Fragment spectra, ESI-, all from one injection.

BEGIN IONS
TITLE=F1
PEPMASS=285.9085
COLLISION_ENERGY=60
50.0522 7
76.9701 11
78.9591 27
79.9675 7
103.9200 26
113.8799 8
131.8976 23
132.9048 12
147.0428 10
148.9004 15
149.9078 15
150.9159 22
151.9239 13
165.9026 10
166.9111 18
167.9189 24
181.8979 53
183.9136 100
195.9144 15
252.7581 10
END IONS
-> Likely inorganic or metal-containing ion. Confidence 0.80. It comes off at 114 s.

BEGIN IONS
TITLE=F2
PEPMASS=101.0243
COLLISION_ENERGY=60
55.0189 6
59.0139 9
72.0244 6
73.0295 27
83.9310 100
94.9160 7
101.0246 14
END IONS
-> Ion formula C4H5O3-; adduct and structure open. The spectrum may be mixed. It comes off at 117 s.

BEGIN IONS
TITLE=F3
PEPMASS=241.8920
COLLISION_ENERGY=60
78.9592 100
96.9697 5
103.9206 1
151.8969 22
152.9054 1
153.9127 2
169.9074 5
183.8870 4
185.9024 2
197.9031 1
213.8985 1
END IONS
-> Likely inorganic or metal-containing ion. Confidence 0.80. It comes off at 119 s.

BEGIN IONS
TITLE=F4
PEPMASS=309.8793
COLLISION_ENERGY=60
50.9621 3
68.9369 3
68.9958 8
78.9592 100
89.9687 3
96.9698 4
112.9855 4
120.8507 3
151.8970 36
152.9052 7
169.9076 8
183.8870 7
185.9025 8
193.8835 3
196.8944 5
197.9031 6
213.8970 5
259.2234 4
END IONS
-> Likely inorganic or metal-containing ion. Confidence 0.80. It comes off at 120 s.

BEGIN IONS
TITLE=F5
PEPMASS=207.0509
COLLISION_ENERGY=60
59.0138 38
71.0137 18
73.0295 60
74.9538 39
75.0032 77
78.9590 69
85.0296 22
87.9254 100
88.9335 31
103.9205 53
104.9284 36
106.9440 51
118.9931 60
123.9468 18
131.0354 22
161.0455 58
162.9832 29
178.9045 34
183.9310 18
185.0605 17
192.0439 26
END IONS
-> Ion formula C7H11O7-; adduct and structure open. Much of the strong signal is not assigned to this ion. It comes off at 123 s.

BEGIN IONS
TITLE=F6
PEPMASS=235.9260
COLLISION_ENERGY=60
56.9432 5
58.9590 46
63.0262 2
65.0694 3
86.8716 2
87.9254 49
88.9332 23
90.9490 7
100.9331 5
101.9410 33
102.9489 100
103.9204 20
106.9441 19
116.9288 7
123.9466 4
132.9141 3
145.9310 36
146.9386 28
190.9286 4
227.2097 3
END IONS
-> Likely inorganic or metal-containing ion. Confidence 0.80. It comes off at 124 s.

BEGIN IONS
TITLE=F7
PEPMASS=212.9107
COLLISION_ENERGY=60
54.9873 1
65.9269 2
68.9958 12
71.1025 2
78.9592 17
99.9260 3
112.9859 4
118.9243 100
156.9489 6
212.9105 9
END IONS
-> Likely inorganic or metal-containing ion. Confidence 0.80. It comes off at 125 s.

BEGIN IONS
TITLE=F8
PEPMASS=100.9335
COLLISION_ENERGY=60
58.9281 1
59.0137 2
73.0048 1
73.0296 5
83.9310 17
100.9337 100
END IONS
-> Not annotated. It comes off at 127 s.

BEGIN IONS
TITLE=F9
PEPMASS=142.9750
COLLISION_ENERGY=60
70.0203 6
71.0139 15
75.0091 7
78.9591 100 O3P- loss of CH2O2 + H2O
85.0297 11
96.9698 53 H2O4P- loss of CH2O2
98.9336 8
98.9393 29
99.0450 10
114.9519 18
END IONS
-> Best ion formula, uncertain: CH4O6P-. Confidence 0.87. It comes off at 128 s.

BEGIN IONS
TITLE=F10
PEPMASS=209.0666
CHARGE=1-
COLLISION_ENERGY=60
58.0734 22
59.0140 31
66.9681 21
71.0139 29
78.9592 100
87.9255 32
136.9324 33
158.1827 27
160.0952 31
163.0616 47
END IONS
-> Ion formula C7H13O7-; adduct and structure open. Much of the strong signal is not assigned to this ion. It comes off at 129 s.

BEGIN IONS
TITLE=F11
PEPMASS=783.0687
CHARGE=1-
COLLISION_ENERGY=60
60.9778 2
117.0347 7 C8H5O-
133.0299 5 C8H5O2-
145.0294 11 C9H5O2-
147.0454 4
163.0405 4
173.0247 6
175.0408 3
185.0241 4
189.0191 6
200.0113 3
201.0192 5
203.0356 4
217.0139 3
229.0139 9
245.0090 6
249.0405 3
257.0097 6
275.0200 37 C13H7O7-
299.9911 7
300.9993 100
302.0040 6
481.0660 4
743.3743 3
END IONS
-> [M-H]- of C34H24O22; a weak lead is O=C1OC2C(O)OC3COC(=O)c4cc(O)c(O)c(O)c4-c4c(cc(O)c(O)c4O)C(=O)OC3C2OC(=O)c2cc(O)c(O)c(O)c2-c2cc1c(O)c(O)c2O or something close to it. Confidence 0.52. It comes off at 130 s.
Chance of each structure for C34H24O22 [M-H]-: Pedunculagin, O=C1OCC2OC(O)C3OC(=O)c4cc(O)c(O)c(O)c4-c4c(cc(O)c(O)c4O)C(=O)OC3C2OC(=O)c2cc(O)c(O)c(O)c2-c2c1cc(O)c(O)c2O 0.35; O=C1OCC2OC(O)C3OC(=O)c4cc(O)c(O)c(O)c4-c4c(cc(O)c(O)c4O)C(=O)OC2C3OC(=O)c2cc(O)c(O)c(O)c2-c2c1cc(O)c(O)c2O 0.05; O=C1OC2C(O)OC3COC(=O)c4cc(O)c(O)c(O)c4-c4c(cc(O)c(O)c4O)C(=O)OC3C2OC(=O)c2cc(O)c(O)c(O)c2-c2cc1c(O)c(O)c2O 0.04; O=C1OCC2OC3OC(=O)c4cc(O)c(O)c(O)c4-c4c(cc(O)c(O)c4O)C(=O)OC(C3O)C2OC(=O)c2cc(O)c(O)c(O)c2-c2c1cc(O)c(O)c2O 0.03; not listed 0.53

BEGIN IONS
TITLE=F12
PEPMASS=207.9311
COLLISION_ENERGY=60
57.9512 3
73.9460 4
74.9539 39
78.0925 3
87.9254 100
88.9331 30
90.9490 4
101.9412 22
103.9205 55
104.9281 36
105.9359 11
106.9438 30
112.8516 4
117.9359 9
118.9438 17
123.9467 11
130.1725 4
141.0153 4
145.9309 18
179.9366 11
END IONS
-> Likely inorganic or metal-containing ion. Confidence 0.80. It comes off at 134 s.

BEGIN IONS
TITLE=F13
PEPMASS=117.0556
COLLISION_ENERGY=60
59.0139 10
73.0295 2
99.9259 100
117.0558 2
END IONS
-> Ion formula C5H9O3-; adduct and structure open. A better scan would help confirm this. The spectrum may be mixed. It comes off at 139 s.

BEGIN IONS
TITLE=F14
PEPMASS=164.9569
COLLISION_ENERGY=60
78.9592 100 O3P- loss of CH3NaO3
96.9697 52 H2O4P- loss of CHNaO2
END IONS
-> [M+Na-2H]- of CH5O6P; a weak lead is dihydroxymethyl dihydrogen phosphate, O=P(O)(O)OC(O)O or something close to it. This ion alone may not settle the call. Confidence 0.51. It comes off at 140 s.

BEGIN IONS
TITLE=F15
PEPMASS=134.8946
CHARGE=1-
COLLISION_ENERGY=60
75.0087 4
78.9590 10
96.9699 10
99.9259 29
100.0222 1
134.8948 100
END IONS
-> Likely inorganic or metal-containing ion. Confidence 0.80. It comes off at 140 s.

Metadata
Acquired on: Thermo Q Exactive Orbitrap
Study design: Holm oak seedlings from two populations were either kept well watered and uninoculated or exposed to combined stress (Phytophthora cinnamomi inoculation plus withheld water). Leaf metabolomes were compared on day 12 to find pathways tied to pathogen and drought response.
Run type: pooled QC
Method: negative mode
Run details: chromatography: Reversed phase; ACQUITY UPLC BEH C18 (100 x 2.1mm,1.7um); material: Plant
Dataset: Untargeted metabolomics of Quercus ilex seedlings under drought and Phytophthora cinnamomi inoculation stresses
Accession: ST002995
